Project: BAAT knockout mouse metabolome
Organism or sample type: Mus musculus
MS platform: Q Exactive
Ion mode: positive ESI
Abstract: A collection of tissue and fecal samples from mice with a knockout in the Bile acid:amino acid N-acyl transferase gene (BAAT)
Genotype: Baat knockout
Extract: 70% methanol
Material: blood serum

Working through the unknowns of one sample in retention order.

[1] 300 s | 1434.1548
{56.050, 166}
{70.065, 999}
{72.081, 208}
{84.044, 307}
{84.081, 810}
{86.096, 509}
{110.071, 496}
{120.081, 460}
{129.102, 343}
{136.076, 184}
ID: By mass alone: 136.076 C8H10NO+, 129.102 C6H13N2O+, 120.081 C8H10N+, 110.071 C5H8N3+, 86.096 C5H12N+, 84.081 C5H10N+, 84.044 C4H6NO+, 72.081 C4H10N+, 70.065 C4H8N+, 56.050 C3H6N+.

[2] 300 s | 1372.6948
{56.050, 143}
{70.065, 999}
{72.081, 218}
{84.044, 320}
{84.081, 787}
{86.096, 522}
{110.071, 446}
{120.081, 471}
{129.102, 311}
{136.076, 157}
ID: By mass alone: 136.076 C8H10NO+, 129.102 C6H13N2O+, 120.081 C8H10N+, 110.071 C5H8N3+, 86.096 C5H12N+, 84.081 C5H10N+, 84.044 C4H6NO+, 72.081 C4H10N+, 70.065 C4H8N+, 56.050 C3H6N+.

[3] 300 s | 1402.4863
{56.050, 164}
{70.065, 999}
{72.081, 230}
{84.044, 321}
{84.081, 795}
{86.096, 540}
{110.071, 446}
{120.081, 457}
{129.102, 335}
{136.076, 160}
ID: By mass alone: 136.076 C8H10NO+, 129.102 C6H13N2O+, 120.081 C8H10N+, 110.071 C5H8N3+, 86.096 C5H12N+, 84.081 C5H10N+, 84.044 C4H6NO+, 72.081 C4H10N+, 70.065 C4H8N+, 56.050 C3H6N+.

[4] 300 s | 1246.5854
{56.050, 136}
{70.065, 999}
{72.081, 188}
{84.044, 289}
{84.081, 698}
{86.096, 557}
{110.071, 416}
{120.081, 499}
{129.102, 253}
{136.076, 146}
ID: By mass alone: 136.076 C8H10NO+, 129.102 C6H13N2O+, 120.081 C8H10N+, 110.071 C5H8N3+, 86.096 C5H12N+, 84.081 C5H10N+, 84.044 C4H6NO+, 72.081 C4H10N+, 70.065 C4H8N+, 56.050 C3H6N+.

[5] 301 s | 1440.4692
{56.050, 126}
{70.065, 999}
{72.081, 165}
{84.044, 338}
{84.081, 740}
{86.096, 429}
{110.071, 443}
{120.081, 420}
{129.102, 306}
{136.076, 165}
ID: By mass alone: 136.076 C8H10NO+, 129.102 C6H13N2O+, 120.081 C8H10N+, 110.071 C5H8N3+, 86.096 C5H12N+, 84.081 C5H10N+, 84.044 C4H6NO+, 72.081 C4H10N+, 70.065 C4H8N+, 56.050 C3H6N+.

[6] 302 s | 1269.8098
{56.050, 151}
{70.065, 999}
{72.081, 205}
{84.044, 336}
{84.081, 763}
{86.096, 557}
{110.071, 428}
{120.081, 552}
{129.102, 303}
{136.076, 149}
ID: By mass alone: 136.076 C8H10NO+, 129.102 C6H13N2O+, 120.081 C8H10N+, 110.071 C5H8N3+, 86.096 C5H12N+, 84.081 C5H10N+, 84.044 C4H6NO+, 72.081 C4H10N+, 70.065 C4H8N+, 56.050 C3H6N+.

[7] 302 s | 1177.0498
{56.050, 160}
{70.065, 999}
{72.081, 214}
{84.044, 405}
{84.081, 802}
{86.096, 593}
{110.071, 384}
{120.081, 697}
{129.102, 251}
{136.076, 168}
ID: By mass alone: 136.076 C8H10NO+, 129.102 C6H13N2O+, 120.081 C8H10N+, 110.071 C5H8N3+, 86.096 C5H12N+, 84.081 C5H10N+, 84.044 C4H6NO+, 72.081 C4H10N+, 70.065 C4H8N+, 56.050 C3H6N+.

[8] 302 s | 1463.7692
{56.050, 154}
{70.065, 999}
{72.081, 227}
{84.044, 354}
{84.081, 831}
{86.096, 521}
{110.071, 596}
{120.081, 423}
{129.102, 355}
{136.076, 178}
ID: By mass alone: 136.076 C8H10NO+, 129.102 C6H13N2O+, 120.081 C8H10N+, 110.071 C5H8N3+, 86.096 C5H12N+, 84.081 C5H10N+, 84.044 C4H6NO+, 72.081 C4H10N+, 70.065 C4H8N+, 56.050 C3H6N+.

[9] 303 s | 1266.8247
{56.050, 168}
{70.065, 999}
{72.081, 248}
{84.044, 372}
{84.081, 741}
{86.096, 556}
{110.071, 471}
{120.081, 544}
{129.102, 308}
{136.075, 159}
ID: By mass alone: 136.075 C8H10NO+, 129.102 C6H13N2O+, 120.081 C8H10N+, 110.071 C5H8N3+, 86.096 C5H12N+, 84.081 C5H10N+, 84.044 C4H6NO+, 72.081 C4H10N+, 70.065 C4H8N+, 56.050 C3H6N+.

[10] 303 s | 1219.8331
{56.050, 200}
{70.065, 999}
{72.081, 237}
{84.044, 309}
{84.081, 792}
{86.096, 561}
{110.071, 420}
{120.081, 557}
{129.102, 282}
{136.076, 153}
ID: By mass alone: 136.076 C8H10NO+, 129.102 C6H13N2O+, 120.081 C8H10N+, 110.071 C5H8N3+, 86.096 C5H12N+, 84.081 C5H10N+, 84.044 C4H6NO+, 72.081 C4H10N+, 70.065 C4H8N+, 56.050 C3H6N+.

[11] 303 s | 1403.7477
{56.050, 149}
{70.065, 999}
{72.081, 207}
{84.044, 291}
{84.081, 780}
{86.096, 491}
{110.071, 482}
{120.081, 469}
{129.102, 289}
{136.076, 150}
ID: By mass alone: 136.076 C8H10NO+, 129.102 C6H13N2O+, 120.081 C8H10N+, 110.071 C5H8N3+, 86.096 C5H12N+, 84.081 C5H10N+, 84.044 C4H6NO+, 72.081 C4H10N+, 70.065 C4H8N+, 56.050 C3H6N+.

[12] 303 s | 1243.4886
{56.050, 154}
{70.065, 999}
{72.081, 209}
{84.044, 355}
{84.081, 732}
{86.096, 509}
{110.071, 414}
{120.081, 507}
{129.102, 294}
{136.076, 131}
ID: By mass alone: 136.076 C8H10NO+, 129.102 C6H13N2O+, 120.081 C8H10N+, 110.071 C5H8N3+, 86.096 C5H12N+, 84.081 C5H10N+, 84.044 C4H6NO+, 72.081 C4H10N+, 70.065 C4H8N+, 56.050 C3H6N+.

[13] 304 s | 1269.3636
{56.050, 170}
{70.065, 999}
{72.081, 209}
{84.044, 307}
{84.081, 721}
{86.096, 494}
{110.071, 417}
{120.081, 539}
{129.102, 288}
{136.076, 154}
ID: By mass alone: 136.076 C8H10NO+, 129.102 C6H13N2O+, 120.081 C8H10N+, 110.071 C5H8N3+, 86.096 C5H12N+, 84.081 C5H10N+, 84.044 C4H6NO+, 72.081 C4H10N+, 70.065 C4H8N+, 56.050 C3H6N+.

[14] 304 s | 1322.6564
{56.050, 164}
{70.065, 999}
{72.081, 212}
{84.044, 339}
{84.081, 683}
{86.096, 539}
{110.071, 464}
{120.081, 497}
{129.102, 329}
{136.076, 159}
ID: By mass alone: 136.076 C8H10NO+, 129.102 C6H13N2O+, 120.081 C8H10N+, 110.071 C5H8N3+, 86.096 C5H12N+, 84.081 C5H10N+, 84.044 C4H6NO+, 72.081 C4H10N+, 70.065 C4H8N+, 56.050 C3H6N+.

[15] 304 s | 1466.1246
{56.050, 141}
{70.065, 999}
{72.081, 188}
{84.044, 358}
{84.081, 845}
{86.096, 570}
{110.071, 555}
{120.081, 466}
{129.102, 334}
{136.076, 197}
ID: By mass alone: 136.076 C8H10NO+, 129.102 C6H13N2O+, 120.081 C8H10N+, 110.071 C5H8N3+, 86.096 C5H12N+, 84.081 C5H10N+, 84.044 C4H6NO+, 72.081 C4H10N+, 70.065 C4H8N+, 56.050 C3H6N+.
